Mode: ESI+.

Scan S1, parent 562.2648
Peak: 57.0704 / 12 = C4H9+ | Peak: 69.0703 / 4 = C5H9+ | Peak: 71.0860 / 6 = C5H11+ | Peak: 81.0702 / 5 = C6H9+ | Peak: 83.0859 / 5 = C6H11+ | Peak: 87.0443 / 6 = C4H7O2+ | Peak: 89.0599 / 27 = C4H9O2+ | Peak: 95.0858 / 5 = C7H11+ | Peak: 97.1015 / 6 = C7H13+ | Peak: 105.0336 / 11 = C7H5O+ | Peak: 109.1013 / 5 = C8H13+ | Peak: 125.0965 / 9 = C8H13O+ | Peak: 133.0861 / 11 = C6H13O3+ | Peak: 149.0600 / 100 = C9H9O2+ | Peak: 150.0634 / 7 | Peak: 189.1122 / 7 = C9H17O4+ | Peak: 193.0862 / 18 = C11H13O3+ | Peak: 227.1282 / 14 = C12H19O4+ | Peak: 228.1317 / 5 | Peak: 307.1183 / 7 = C16H19O6+ | Peak: 492.4055 / 11 | Peak: 493.4080 / 5
Result: Tentative composition C29H40NO10+. Confidence 0.57. Eluted at 4.1 min.

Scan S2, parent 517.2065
Peak: 57.0704 / 1 | Peak: 89.0599 / 3 | Peak: 104.1071 / 4 | Peak: 105.0337 / 15 = C7H5O+ | Peak: 113.0598 / 5 = C6H9O2+ | Peak: 149.0600 / 100 = C9H9O2+ | Peak: 150.0634 / 8 | Peak: 163.0757 / 1 | Peak: 193.0862 / 11 = C11H13O3+ | Peak: 194.0892 / 1 | Peak: 293.2112 / 2 | Peak: 351.1439 / 2 | Peak: 459.2482 / 2
Result: Tentative composition C27H33O10+. Confidence 0.90. Eluted at 4.1 min.

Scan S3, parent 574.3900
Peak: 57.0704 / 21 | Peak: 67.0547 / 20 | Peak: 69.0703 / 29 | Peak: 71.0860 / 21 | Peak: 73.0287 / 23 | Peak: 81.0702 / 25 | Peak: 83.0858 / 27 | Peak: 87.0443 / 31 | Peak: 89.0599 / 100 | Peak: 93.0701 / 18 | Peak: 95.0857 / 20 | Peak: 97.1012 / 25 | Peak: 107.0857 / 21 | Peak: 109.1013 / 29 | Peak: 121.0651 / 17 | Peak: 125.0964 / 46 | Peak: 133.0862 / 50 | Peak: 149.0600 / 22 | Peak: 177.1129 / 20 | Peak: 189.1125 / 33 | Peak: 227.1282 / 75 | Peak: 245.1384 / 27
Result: By mass alone: 133.0862 C6H13O3+, 125.0964 C8H13O+, 121.0651 C8H9O+, 109.1013 C8H13+, 107.0857 C8H11+, 97.1012 C7H13+, 95.0857 C7H11+, 93.0701 C7H9+, 89.0599 C4H9O2+, 87.0443 C4H7O2+, 83.0858 C6H11+, 81.0702 C6H9+, 73.0287 C3H5O2+, 71.0860 C5H11+, 69.0703 C5H9+, 67.0547 C5H7+, 57.0704 C4H9+. Possible markers: 133.0862 (polyethylene glycol unit), 89.0599 (polyethylene glycol unit). Candidate ion formulas, none certain: C30H57NO7P+, score 0.11. Eluted at 4.1 min.

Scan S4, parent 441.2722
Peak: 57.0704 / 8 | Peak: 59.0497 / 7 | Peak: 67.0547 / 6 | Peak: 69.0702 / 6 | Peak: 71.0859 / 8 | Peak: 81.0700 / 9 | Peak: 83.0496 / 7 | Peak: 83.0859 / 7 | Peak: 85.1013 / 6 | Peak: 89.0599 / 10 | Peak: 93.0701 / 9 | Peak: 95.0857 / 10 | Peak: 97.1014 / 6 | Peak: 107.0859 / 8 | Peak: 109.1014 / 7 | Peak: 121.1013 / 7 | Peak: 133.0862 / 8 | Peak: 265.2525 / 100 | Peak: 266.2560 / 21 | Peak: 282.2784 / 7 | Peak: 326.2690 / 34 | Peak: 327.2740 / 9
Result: By mass alone: 133.0862 C6H13O3+, 121.1013 C9H13+, 109.1014 C8H13+, 107.0859 C8H11+, 97.1014 C7H13+, 95.0857 C7H11+, 93.0701 C7H9+, 89.0599 C4H9O2+, 85.1013 C6H13+, 83.0859 C6H11+, 83.0496 C5H7O+, 81.0700 C6H9+, 71.0859 C5H11+, 69.0702 C5H9+, 67.0547 C5H7+, 59.0497 C3H7O+, 57.0704 C4H9+. Candidate ion formulas, none certain: C21H37N4O6+, score 0.25. Eluted at 4.1 min.

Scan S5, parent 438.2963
Peak: 57.0705 / 13 = C4H9+ | Peak: 69.0702 / 10 = C5H9+ | Peak: 71.0859 / 12 = C5H11+ | Peak: 81.0701 / 15 = C6H9+ | Peak: 83.0857 / 10 = C6H11+ | Peak: 89.0600 / 11 | Peak: 95.0855 / 17 = C7H11+ | Peak: 97.1014 / 9 = C7H13+ | Peak: 105.0338 / 13 = C7H5O+ | Peak: 109.1012 / 10 = C8H13+ | Peak: 121.1015 / 9 = C9H13+ | Peak: 149.0600 / 16 = C9H9O2+ | Peak: 152.9951 / 11 = C3H6O5P+ | Peak: 180.9898 / 26 = C4H6O6P+ | Peak: 227.2010 / 23 = C14H27O2+ | Peak: 266.2842 / 100 = C18H36N+ | Peak: 267.2879 / 21 | Peak: 284.2947 / 45 = C18H38NO+ | Peak: 285.2982 / 10 | Peak: 420.2882 / 22 = C21H43NO5P+ | Peak: 421.2949 / 10 | Peak: 438.2969 / 38 = C21H45NO6P+ precursor
Result: Ion C21H45NO6P+, likely [M+H]+ of C21H44NO6P; structure open. This scan alone may not settle the call. Confidence 0.87. Eluted at 4.2 min.
Ranked candidates for C21H44NO6P [M+H]+: CCCCCCCCCCCCCCC=CNCCOP(=O)(O)OCC(O)CO (in silico) (5%); CCCCCCCCCCCCCCC=COCC(CO)OP(=O)(O)OCCN (4%); other (91%)

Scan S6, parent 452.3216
Peak: 55.0548 / 7 = C4H7+ | Peak: 57.0704 / 15 = C4H9+ | Peak: 73.0651 / 4 = C4H9O+ | Peak: 83.0857 / 4 = C6H11+ | Peak: 89.0598 / 100 = C4H9O2+ | Peak: 101.0962 / 14 = C6H13O+ | Peak: 107.0704 / 21 = C4H11O3+ | Peak: 111.0441 / 16 = C6H7O2+ | Peak: 145.1224 / 71 = C8H17O2+ | Peak: 146.1257 / 6 | Peak: 155.0704 / 89 = C8H11O3+ | Peak: 156.0737 / 7 | Peak: 157.0861 / 16 = C8H13O3+ | Peak: 163.1330 / 95 = C8H19O3+ | Peak: 164.1364 / 8 | Peak: 173.0810 / 15 = C8H13O4+ | Peak: 217.1074 / 31 = C10H17O5+ | Peak: 255.1591 / 20 | Peak: 261.1331 / 8 | Peak: 273.1695 / 10 | Peak: 317.1958 / 41 | Peak: 318.1992 / 7
Result: [M+NH4]+ of C22H42O8, probably Bis[2-(2-butoxyethoxy)ethyl] hexandioate, CCCCOCCOCCOC(=O)CCCCC(=O)OCCOCCOCCCC. Confidence 0.71. Eluted at 4.2 min.
Ranked candidates for C22H42O8 [M+NH4]+: Bis[2-(2-butoxyethoxy)ethyl] hexandioate, CCCCOCCOCCOC(=O)CCCCC(=O)OCCOCCOCCCC (71%); bis[2-(2-butoxyethoxy)ethyl] 2-propylpropanedioate, CCCCOCCOCCOC(=O)C(CCC)C(=O)OCCOCCOCCCC (3%); other (26%)

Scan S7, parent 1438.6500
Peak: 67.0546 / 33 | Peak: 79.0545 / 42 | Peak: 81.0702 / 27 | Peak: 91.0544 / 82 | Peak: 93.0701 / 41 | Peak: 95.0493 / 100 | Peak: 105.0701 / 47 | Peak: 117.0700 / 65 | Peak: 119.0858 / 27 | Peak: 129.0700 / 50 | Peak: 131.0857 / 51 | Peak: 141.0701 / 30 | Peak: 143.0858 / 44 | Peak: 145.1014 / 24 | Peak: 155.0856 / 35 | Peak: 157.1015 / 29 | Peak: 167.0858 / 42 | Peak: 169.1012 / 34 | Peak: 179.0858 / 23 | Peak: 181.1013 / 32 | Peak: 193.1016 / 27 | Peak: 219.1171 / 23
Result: By mass alone: 169.1012 C13H13+, 157.1015 C12H13+, 155.0856 C12H11+, 145.1014 C11H13+, 143.0858 C11H11+, 141.0701 C11H9+, 131.0857 C10H11+, 129.0700 C10H9+, 119.0858 C9H11+, 117.0700 C9H9+, 105.0701 C8H9+, 95.0493 C6H7O+, 93.0701 C7H9+, 91.0544 C7H7+, 81.0702 C6H9+, 79.0545 C6H7+, 67.0546 C5H7+. Possible markers: 91.0544 (benzyl or tropylium). Eluted at 4.1 min.

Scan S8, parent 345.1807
Peak: 55.0548 / 3 = C4H7+ | Peak: 57.0704 / 3 = C4H9+ | Peak: 67.0546 / 3 = C5H7+ | Peak: 69.0702 / 3 = C5H9+ | Peak: 81.0701 / 4 = C6H9+ | Peak: 89.0599 / 5 | Peak: 93.0700 / 3 = C7H9+ | Peak: 95.0857 / 4 = C7H11+ | Peak: 97.1013 / 3 = C7H13+ | Peak: 105.0338 / 5 = C7H5O+ | Peak: 109.1013 / 5 = C8H13+ | Peak: 119.0492 / 4 = C8H7O+ | Peak: 121.1015 / 3 = C9H13+ | Peak: 133.0862 / 2 | Peak: 149.0600 / 16 = C9H9O2+ | Peak: 163.0756 / 23 = C10H11O2+ | Peak: 164.0791 / 3 | Peak: 215.0442 / 4 | Peak: 233.0556 / 3 = C11H9N2O4+ | Peak: 289.1173 / 16 = C15H17N2O4+ | Peak: 327.0776 / 4 | Peak: 345.1802 / 100 = C19H25N2O4+ precursor
Result: Tentative composition C19H25N2O4+. The call may need more than this one scan. Confidence 0.50. Eluted at 4.1 min.

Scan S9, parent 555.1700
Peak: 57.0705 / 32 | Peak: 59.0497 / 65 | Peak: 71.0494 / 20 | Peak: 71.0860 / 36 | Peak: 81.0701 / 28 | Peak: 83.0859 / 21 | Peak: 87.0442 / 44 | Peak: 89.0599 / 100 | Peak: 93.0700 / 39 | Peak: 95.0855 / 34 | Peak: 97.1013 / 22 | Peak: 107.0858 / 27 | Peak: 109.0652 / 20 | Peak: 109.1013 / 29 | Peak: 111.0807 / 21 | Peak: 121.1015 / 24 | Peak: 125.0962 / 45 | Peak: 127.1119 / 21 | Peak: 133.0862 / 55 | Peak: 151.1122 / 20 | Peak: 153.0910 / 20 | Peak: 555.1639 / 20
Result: Candidate ion formulas, none certain: C25H31O14+, score 0.85. If C25H31O14+: peaks explained: 153.0910 C9H13O2+, 151.1122 C10H15O+, 133.0862 C6H13O3+, 127.1119 C8H15O+, 125.0962 C8H13O+, 121.1015 C9H13+, 111.0807 C7H11O+, 109.1013 C8H13+, 109.0652 C7H9O+, 107.0858 C8H11+, 97.1013 C7H13+, 95.0855 C7H11+, 93.0700 C7H9+, 89.0599 C4H9O2+, 87.0442 C4H7O2+, 83.0859 C6H11+, 81.0701 C6H9+, 71.0860 C5H11+, 71.0494 C4H7O+, 59.0497 C3H7O+, 57.0705 C4H9+. Eluted at 4.1 min.

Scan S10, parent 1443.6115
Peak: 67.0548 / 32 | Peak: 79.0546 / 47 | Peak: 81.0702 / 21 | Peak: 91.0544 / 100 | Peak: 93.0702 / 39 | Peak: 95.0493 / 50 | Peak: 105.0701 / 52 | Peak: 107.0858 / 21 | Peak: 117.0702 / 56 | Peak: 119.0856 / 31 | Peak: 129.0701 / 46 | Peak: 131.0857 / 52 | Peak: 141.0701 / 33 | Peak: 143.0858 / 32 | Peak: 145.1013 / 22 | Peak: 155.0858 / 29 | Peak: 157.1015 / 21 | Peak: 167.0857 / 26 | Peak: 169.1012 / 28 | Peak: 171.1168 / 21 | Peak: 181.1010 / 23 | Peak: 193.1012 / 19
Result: By mass alone: 171.1168 C13H15+, 169.1012 C13H13+, 157.1015 C12H13+, 155.0858 C12H11+, 145.1013 C11H13+, 143.0858 C11H11+, 141.0701 C11H9+, 131.0857 C10H11+, 129.0701 C10H9+, 119.0856 C9H11+, 117.0702 C9H9+, 107.0858 C8H11+, 105.0701 C8H9+, 95.0493 C6H7O+, 93.0702 C7H9+, 91.0544 C7H7+, 81.0702 C6H9+, 79.0546 C6H7+, 67.0548 C5H7+. Possible markers: 91.0544 (benzyl or tropylium). Eluted at 4.1 min.

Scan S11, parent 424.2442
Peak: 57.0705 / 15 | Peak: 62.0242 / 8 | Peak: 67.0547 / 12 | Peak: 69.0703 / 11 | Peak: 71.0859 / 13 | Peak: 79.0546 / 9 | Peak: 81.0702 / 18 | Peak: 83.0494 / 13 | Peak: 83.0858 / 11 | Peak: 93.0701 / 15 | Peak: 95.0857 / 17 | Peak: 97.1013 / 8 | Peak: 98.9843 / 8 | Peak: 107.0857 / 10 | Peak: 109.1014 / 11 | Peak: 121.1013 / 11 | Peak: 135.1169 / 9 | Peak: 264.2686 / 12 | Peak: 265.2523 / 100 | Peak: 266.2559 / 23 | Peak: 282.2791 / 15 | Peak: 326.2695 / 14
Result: By mass alone: 135.1169 C10H15+, 121.1013 C9H13+, 109.1014 C8H13+, 107.0857 C8H11+, 97.1013 C7H13+, 95.0857 C7H11+, 93.0701 C7H9+, 83.0858 C6H11+, 83.0494 C5H7O+, 81.0702 C6H9+, 79.0546 C6H7+, 71.0859 C5H11+, 69.0703 C5H9+, 67.0547 C5H7+, 57.0705 C4H9+. Candidate ion formulas, none certain: C19H39NO7P+, score 0.23. Eluted at 4.1 min.

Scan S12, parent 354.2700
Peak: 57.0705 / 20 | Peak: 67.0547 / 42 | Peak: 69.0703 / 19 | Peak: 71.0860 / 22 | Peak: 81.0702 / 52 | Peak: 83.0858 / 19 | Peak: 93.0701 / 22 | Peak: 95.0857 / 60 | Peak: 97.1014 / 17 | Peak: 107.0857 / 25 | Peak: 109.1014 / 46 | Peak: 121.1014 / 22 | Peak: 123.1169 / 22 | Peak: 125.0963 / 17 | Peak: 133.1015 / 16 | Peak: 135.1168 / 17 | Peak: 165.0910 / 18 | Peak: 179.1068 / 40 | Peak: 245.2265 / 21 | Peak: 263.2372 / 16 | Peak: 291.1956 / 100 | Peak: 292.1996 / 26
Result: Ion C21H37O4+, likely [M+H]+ of C21H36O4; structure open. What was isolated is the M+1 isotope of that ion. Confidence 0.70. Eluted at 4.1 min.

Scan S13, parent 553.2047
Peak: 57.0705 / 6 = C4H9+ | Peak: 69.0703 / 4 = C5H9+ | Peak: 71.0860 / 8 = C5H11+ | Peak: 83.0857 / 3 = C6H11+ | Peak: 85.1014 / 5 = C6H13+ | Peak: 87.0442 / 5 = C4H7O2+ | Peak: 89.0599 / 29 = C4H9O2+ | Peak: 95.0858 / 3 = C7H11+ | Peak: 97.1013 / 6 = C7H13+ | Peak: 105.0336 / 4 = C7H5O+ | Peak: 109.1014 / 3 = C8H13+ | Peak: 111.1169 / 7 = C8H15+ | Peak: 133.0861 / 15 = C6H13O3+ | Peak: 149.0599 / 10 = C9H9O2+ | Peak: 177.1125 / 5 = C8H17O4+ | Peak: 193.1225 / 9 = C12H17O2+ | Peak: 233.0789 / 5 = C11H14NaO4+ | Peak: 333.0946 / 31 = C15H18NaO7+ | Peak: 334.0978 / 4 | Peak: 431.1680 / 16 = C21H28NaO8+ | Peak: 432.1713 / 3 | Peak: 553.2047 / 100 = C28H34NaO10+ precursor
Result: Tentative composition C28H34NaO10+. This scan alone may not settle the call. Confidence 0.69. Eluted at 4.3 min.

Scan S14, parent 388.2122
Peak: 57.0705 / 2 | Peak: 60.0449 / 3 | Peak: 81.0703 / 1 | Peak: 89.0598 / 3 | Peak: 105.0337 / 25 = C7H5O+ | Peak: 106.0370 / 2 | Peak: 106.0500 / 8 | Peak: 133.0861 / 2 | Peak: 163.0756 / 100 = C10H11O2+ | Peak: 164.0790 / 12 | Peak: 353.2697 / 2
Result: Tentative composition C22H30NO5+. Confidence 0.90. Eluted at 4.3 min.

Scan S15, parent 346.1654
Peak: 105.0336 / 5 = C7H5O+ | Peak: 119.0493 / 24 = C8H7O+ | Peak: 120.0526 / 2 | Peak: 149.0599 / 74 = C9H9O2+ | Peak: 150.0632 / 7 | Peak: 163.0755 / 100 = C10H11O2+ | Peak: 164.0789 / 11
Result: [M+NH4]+ of C19H20O5; a weak lead is 2-(2-benzoyloxyethoxy)ethyl 4-methylbenzoate, Cc1ccc(C(=O)OCCOCCOC(=O)c2ccccc2)cc1 or something close to it. Confidence 0.51. Eluted at 4.1 min.
Ranked candidates for C19H20O5 [M+NH4]+: 2-(2-benzoyloxyethoxy)ethyl 4-methylbenzoate, Cc1ccc(C(=O)OCCOCCOC(=O)c2ccccc2)cc1 (39%); Cc1cccc(C(=O)OCCOCCOC(=O)c2ccccc2)c1 (in silico) (4%); other (57%)

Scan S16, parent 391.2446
Peak: 57.0704 / 14 = C4H9+ | Peak: 67.0548 / 2 | Peak: 69.0704 / 2 | Peak: 71.0859 / 17 = C5H11+ | Peak: 81.0702 / 2 | Peak: 83.0858 / 2 | Peak: 93.0702 / 2 | Peak: 95.0857 / 4 | Peak: 97.1015 / 2 | Peak: 107.0858 / 2 | Peak: 109.1015 / 3 | Peak: 121.1016 / 2 | Peak: 125.0964 / 2 | Peak: 133.1010 / 2 | Peak: 149.0236 / 100 = C8H5O3+ | Peak: 149.0602 / 2 | Peak: 150.0269 / 8 | Peak: 163.0752 / 3 | Peak: 167.0341 / 11 = C8H7O4+ | Peak: 201.1487 / 2 | Peak: 245.2264 / 2 | Peak: 391.2460 / 98 = C21H36NaO5+ precursor
Result: Ion C21H36NaO5+, likely [M+Na]+ of C21H36O5; structure open. This scan alone may not settle the call. Confidence 0.86. Eluted at 4.1 min.

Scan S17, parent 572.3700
Peak: 57.0705 / 20 = C4H9+ | Peak: 59.0497 / 30 = C3H7O+ | Peak: 71.0859 / 30 = C5H11+ | Peak: 73.0287 / 16 = C3H5O2+ | Peak: 81.0702 / 21 = C6H9+ | Peak: 87.0443 / 28 = C4H7O2+ | Peak: 89.0599 / 100 | Peak: 93.0701 / 22 = C7H9+ | Peak: 95.0856 / 21 = C7H11+ | Peak: 97.1014 / 21 = C7H13+ | Peak: 107.0857 / 23 = C8H11+ | Peak: 109.1015 / 31 = C8H13+ | Peak: 121.0651 / 18 = C8H9O+ | Peak: 123.0806 / 16 = C8H11O+ | Peak: 125.0963 / 41 = C8H13O+ | Peak: 133.0862 / 42 | Peak: 177.1121 / 17 | Peak: 189.1123 / 24 = C9H17O4+ | Peak: 227.1278 / 33 = C12H19O4+ | Peak: 245.1382 / 22 | Peak: 275.2007 / 17 = C18H27O2+ | Peak: 293.2111 / 16 = C18H29O3+
Result: Composition C30H55NO7P+; not identified further. Likely class: Glycerophospholipids. This scan alone may not settle the call. Confidence 0.93. Eluted at 4.2 min.

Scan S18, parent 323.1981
Peak: 109.0050 / 3 | Peak: 137.0000 / 100 = C3H6O4P+ | Peak: 138.0033 / 3 | Peak: 155.0106 / 15 = C3H8O5P+ | Peak: 193.0627 / 5 = C7H14O4P+ | Peak: 211.0733 / 22 = C7H16O5P+ | Peak: 212.0766 / 2 | Peak: 267.1356 / 8 = C11H24O5P+ | Peak: 323.1976 / 3 = C15H32O5P+ precursor
Result: [M+H]+ of C15H31O5P, probably butyl 3-dibutoxyphosphorylpropanoate, CCCCOC(=O)CCP(=O)(OCCCC)OCCCC. Confidence 0.73. Eluted at 4.1 min.
Ranked candidates for C15H31O5P [M+H]+: butyl 3-dibutoxyphosphorylpropanoate, CCCCOC(=O)CCP(=O)(OCCCC)OCCCC (73%); other (27%)

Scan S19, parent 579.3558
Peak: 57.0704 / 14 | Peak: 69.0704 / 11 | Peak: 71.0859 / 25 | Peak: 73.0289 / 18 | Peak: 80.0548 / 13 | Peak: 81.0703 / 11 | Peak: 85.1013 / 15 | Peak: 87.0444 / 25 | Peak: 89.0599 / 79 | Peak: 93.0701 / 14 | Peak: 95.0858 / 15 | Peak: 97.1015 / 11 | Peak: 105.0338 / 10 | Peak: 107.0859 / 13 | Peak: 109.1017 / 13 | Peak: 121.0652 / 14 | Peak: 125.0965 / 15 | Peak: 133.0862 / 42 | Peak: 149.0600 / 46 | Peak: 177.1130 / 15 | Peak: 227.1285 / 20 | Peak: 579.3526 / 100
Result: By mass alone: 133.0862 C6H13O3+, 125.0965 C8H13O+, 121.0652 C8H9O+, 109.1017 C8H13+, 107.0859 C8H11+, 97.1015 C7H13+, 95.0858 C7H11+, 93.0701 C7H9+, 89.0599 C4H9O2+, 87.0444 C4H7O2+, 85.1013 C6H13+, 81.0703 C6H9+, 73.0289 C3H5O2+, 71.0859 C5H11+, 69.0704 C5H9+, 57.0704 C4H9+. Possible markers: 133.0862 (polyethylene glycol unit), 89.0599 (polyethylene glycol unit). Candidate ion formulas, none certain: C32H51O9+, score 0.16. Eluted at 4.1 min.

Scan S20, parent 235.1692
Peak: 57.0704 / 16 = C4H9+ | Peak: 58.0737 / 1 | Peak: 81.0702 / 1 = C6H9+ | Peak: 95.0856 / 1 | Peak: 105.0337 / 1 = C7H5O+ benzoyl | Peak: 123.0442 / 1 = C7H7O2+ | Peak: 179.1069 / 21 = C11H15O2+ | Peak: 180.1110 / 3 | Peak: 217.1955 / 1 | Peak: 235.1696 / 100 = C15H23O2+ precursor
Result: [M+H]+ of C15H22O2, probably 3,5-Ditert-butyl-4-hydroxybenzaldehyde, CC(C)(C)c1cc(C=O)cc(C(C)(C)C)c1O. Confidence 0.88. Eluted at 4.2 min.
Ranked candidates for C15H22O2 [M+H]+: 3,5-Ditert-butyl-4-hydroxybenzaldehyde, CC(C)(C)c1cc(C=O)cc(C(C)(C)C)c1O (88%); 3,5-Di-tert-butylsalicylaldehyde, CC(C)(C)c1cc(C=O)c(O)c(C(C)(C)C)c1 (6%); other (6%)

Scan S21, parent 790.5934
Peak: 57.0341 / 8 = C3H5O+ | Peak: 59.0497 / 100 = C3H7O+ | Peak: 60.0530 / 2 | Peak: 81.0701 / 1 | Peak: 87.0444 / 1 | Peak: 95.0856 / 1 | Peak: 97.0647 / 1 | Peak: 97.1015 / 1 | Peak: 99.0806 / 3 | Peak: 101.0962 / 2 | Peak: 115.0755 / 6 = C6H11O2+ | Peak: 117.0911 / 38 = C6H13O2+ | Peak: 118.0945 / 2 | Peak: 125.0964 / 1 | Peak: 175.1332 / 13 = C9H19O3+ | Peak: 176.1368 / 1 | Peak: 184.0735 / 2 | Peak: 227.1279 / 2 | Peak: 233.1747 / 5 = C12H25O4+ | Peak: 447.3476 / 2 | Peak: 448.3501 / 1
Result: [M+NH4]+ of C39H80O14, probably CC(O)COC(C)COC(C)COC(C)COC(C)COC(C)COC(C)COC(C)COC(C)COC(C)COC(C)COC(C)COC(C)CO. Confidence 0.77. Eluted at 4.1 min.
Ranked candidates for C39H80O14 [M+NH4]+: CC(O)COC(C)COC(C)COC(C)COC(C)COC(C)COC(C)COC(C)COC(C)COC(C)COC(C)COC(C)COC(C)CO (77%); other (23%)

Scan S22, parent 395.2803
Peak: 57.0704 / 16 = C4H9+ | Peak: 67.0546 / 11 = C5H7+ | Peak: 69.0705 / 10 = C5H9+ | Peak: 71.0859 / 23 = C5H11+ | Peak: 74.0969 / 12 | Peak: 81.0702 / 20 = C6H9+ | Peak: 85.1012 / 11 = C6H13+ | Peak: 89.0599 / 30 | Peak: 95.0857 / 24 = C7H11+ | Peak: 99.0809 / 10 = C6H11O+ | Peak: 105.0337 / 25 = C7H5O+ | Peak: 107.0858 / 13 = C8H11+ | Peak: 109.1014 / 17 = C8H13+ | Peak: 113.0961 / 15 = C7H13O+ | Peak: 121.1018 / 9 = C9H13+ | Peak: 133.0861 / 16 | Peak: 133.1021 / 10 = C10H13+ | Peak: 141.0907 / 20 = C8H13O2+ | Peak: 163.0756 / 76 = C10H11O2+ | Peak: 199.1329 / 26 = C11H19O3+ | Peak: 239.1494 / 11 | Peak: 395.2802 / 100 = C23H39O5+ precursor
Result: Tentative composition C23H39O5+. This scan alone may not settle the call. Confidence 0.80. Eluted at 4.1 min.

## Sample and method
Sample origin: Homo sapiens
Instrument: Q Exactive
Sample: method: C18 reverse phase, positive ESI, Q Exactive; time: day 5; extract: ethanol-water (9:1); material: feces
